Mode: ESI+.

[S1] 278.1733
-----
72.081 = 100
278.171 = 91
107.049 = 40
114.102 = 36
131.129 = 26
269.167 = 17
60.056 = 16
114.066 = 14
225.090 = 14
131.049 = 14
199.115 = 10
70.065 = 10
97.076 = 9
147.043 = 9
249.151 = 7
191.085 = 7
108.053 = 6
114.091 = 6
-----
Low-mass fragments fit 131.129 C5H15N4+, 114.102 C5H12N3+, 114.091 C6H12NO+, 114.066 C4H8N3O+, 107.049 C7H7O+, 97.076 C5H9N2+, 72.081 C4H10N+, 70.065 C4H8N+. No confident formula. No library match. Observed at 3.7 min.

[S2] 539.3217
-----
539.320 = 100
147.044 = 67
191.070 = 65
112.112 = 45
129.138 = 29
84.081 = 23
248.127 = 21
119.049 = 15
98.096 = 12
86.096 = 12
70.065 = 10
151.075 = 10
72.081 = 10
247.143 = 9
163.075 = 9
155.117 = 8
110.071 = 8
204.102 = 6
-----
C30H43N4O5+; most likely C30H42N4O5 as [M+H]+. No structure assigned. A better scan would help confirm this. (p = 0.88). Observed at 3.7 min.
Peak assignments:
  70.065: C4H8N+
  72.081: C4H10N+
  84.081: C5H10N+
  86.096: C5H12N+
  98.096: C6H12N+
  110.071: C5H8N3+
  112.112: C7H14N+
  119.049: C8H7O+
  129.138: C7H17N2+
  147.044: C9H7O2+
  151.075: C9H11O2+
  155.117: C8H15N2O+
  163.075: C10H11O2+
  191.070: C11H11O3+
  204.102: C12H14NO2+
  247.143: C14H19N2O2+
  248.127: C14H18NO3+
  539.320: C30H43N4O5+ precursor

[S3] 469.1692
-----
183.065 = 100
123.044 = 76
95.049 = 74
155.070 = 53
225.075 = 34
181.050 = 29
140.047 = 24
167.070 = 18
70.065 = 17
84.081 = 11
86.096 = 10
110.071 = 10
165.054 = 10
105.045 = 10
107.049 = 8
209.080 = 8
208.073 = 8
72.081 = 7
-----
Low-mass fragments fit 167.070 C9H11O3+, 155.070 C8H11O3+, 123.044 C7H7O2+, 110.071 C5H8N3+, 107.049 C7H7O+, 105.045 C6H5N2+, 95.049 C6H7O+, 86.096 C5H12N+, 84.081 C5H10N+, 72.081 C4H10N+, 70.065 C4H8N+. No confident formula. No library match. Observed at 4.0 min.

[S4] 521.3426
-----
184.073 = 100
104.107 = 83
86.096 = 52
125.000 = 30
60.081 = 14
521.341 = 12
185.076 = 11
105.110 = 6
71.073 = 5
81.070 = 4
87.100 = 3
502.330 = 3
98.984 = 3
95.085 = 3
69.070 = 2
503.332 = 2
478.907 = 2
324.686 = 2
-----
Likely the lipid LPC 18:2 (C26H51NO7P, [M]+). The selected precursor is its M+1 isotope peak. (p = 0.78). Observed at 7.5 min.

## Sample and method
Source: Mus musculus
Acquired on: Q Exactive
Preparation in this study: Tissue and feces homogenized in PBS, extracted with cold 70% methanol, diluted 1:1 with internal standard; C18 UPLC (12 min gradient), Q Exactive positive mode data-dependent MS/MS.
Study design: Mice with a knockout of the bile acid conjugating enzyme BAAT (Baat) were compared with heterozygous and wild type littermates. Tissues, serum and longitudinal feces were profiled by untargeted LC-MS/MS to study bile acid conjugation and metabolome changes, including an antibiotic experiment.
Genotype: Baat knockout
Extract: 70% methanol
Material: feces
Dataset: BAAT knockout mouse metabolome
Tags: Mouse, bile acid, BAAT
